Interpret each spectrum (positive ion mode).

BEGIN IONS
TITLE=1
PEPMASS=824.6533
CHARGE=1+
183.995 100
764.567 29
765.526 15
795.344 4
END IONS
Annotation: Likely formula C48H90NO7P ([M+H]+, ion C48H91NO7P+). Class: Glycerophospholipids. This scan alone may not settle the call. Estimated probability 0.83. It comes off at 23.0 min.

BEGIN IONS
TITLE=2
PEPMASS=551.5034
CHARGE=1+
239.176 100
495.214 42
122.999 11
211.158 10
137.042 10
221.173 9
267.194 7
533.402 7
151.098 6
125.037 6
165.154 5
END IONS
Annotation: Composition C35H67O4+; not identified further. This scan alone may not settle the call. Much of the strong signal is not assigned to this ion. It comes off at 23.1 min.

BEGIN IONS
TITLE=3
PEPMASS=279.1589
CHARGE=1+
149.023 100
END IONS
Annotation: Likely formula C16H22O4 ([M+H]+, ion C16H23O4+). Estimated probability 0.84. It comes off at 23.6 min.
Structure candidates for C16H22O4 [M+H]+, most likely first: 27% Dibutyl phthalate, CCCCOC(=O)c1ccccc1C(=O)OCCCC; 7% Diisobutyl phthalate, CC(C)COC(=O)c1ccccc1C(=O)OCC(C)C; 6% Octyl hydrogen phthalate, CCCCCCCCOC(=O)c1ccccc1C(=O)O; 60% none of these
Peaks: m/z 149.023 C8H5O3+

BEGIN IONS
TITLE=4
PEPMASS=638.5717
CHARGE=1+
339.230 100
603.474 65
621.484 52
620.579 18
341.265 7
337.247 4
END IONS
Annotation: Tentative composition C39H76NO5+. Much of the strong signal is not assigned to this ion. It comes off at 23.4 min.

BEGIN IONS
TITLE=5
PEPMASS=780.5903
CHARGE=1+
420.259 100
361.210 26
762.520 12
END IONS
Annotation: Composition C45H83NO7P+; not identified further. Class: Glycerophospholipids. This scan alone may not settle the call. Estimated probability 0.96. It comes off at 23.0 min.

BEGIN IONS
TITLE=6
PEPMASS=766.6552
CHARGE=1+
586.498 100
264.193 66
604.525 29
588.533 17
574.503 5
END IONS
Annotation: Composition C46H88NO7+; not identified further. This scan alone may not settle the call. It comes off at 23.5 min.

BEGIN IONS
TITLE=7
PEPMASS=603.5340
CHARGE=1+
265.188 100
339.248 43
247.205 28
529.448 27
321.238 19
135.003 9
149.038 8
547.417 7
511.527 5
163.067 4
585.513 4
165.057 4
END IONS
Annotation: Composition C39H71O4+; not identified further. This scan alone may not settle the call. Much of the strong signal is not assigned to this ion. It comes off at 23.3 min.

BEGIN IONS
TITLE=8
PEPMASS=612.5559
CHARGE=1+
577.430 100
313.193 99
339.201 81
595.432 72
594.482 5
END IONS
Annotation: Tentative composition C37H74NO5+. This scan alone may not settle the call. Much of the strong signal is not assigned to this ion. It comes off at 23.1 min.

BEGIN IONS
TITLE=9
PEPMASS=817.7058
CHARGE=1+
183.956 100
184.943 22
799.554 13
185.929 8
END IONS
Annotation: Tentative composition C47H96N2O6P+. What was isolated is the M+2 isotope of that ion. It comes off at 23.6 min.

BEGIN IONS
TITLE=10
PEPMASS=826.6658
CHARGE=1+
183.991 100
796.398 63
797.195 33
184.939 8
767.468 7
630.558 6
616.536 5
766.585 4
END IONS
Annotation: Tentative composition C48H93NO7P+. This scan alone may not settle the call. Estimated probability 0.70. It comes off at 23.1 min.
Peaks: m/z 183.991 C7H5O4P+•; m/z 630.558 C37H77NO4P+

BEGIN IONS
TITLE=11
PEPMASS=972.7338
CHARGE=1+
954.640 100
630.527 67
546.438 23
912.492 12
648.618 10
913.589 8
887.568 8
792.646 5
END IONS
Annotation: Tentative composition C54H102NO13+. This scan alone may not settle the call. It comes off at 23.0 min.

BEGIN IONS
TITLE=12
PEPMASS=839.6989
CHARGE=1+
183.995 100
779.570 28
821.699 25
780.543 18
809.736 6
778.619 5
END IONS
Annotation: Probably SM 44:3;O2, C49H95N2O6P, as [M+H]+. This scan alone may not settle the call. Estimated probability 0.74. It comes off at 23.4 min.

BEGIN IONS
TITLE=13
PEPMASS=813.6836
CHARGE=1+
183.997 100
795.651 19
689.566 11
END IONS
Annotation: Tentative composition C47H94N2O6P+. This scan alone may not settle the call. Much of the strong signal is not assigned to this ion. It comes off at 23.0 min.

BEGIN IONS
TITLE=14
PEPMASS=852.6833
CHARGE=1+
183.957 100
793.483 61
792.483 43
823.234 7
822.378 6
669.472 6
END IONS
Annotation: Tentative composition C50H95NO7P+. This scan alone may not settle the call. Much of the strong signal is not assigned to this ion. It comes off at 23.4 min.

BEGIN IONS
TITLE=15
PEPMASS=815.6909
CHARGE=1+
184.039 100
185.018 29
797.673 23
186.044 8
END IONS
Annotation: Tentatively the lipid SM 42:2;O2 (C47H93N2O6P, [M+H]+). What was isolated is the M+2 isotope of that ion. Estimated probability 0.54. It comes off at 23.1 min.

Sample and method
Species: Homo sapiens
Instrument: LTQ Velos ETD
Method: LC-MS/MS lipidomics positive mode
Clinical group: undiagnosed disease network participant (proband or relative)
Material: blood plasma
Dataset: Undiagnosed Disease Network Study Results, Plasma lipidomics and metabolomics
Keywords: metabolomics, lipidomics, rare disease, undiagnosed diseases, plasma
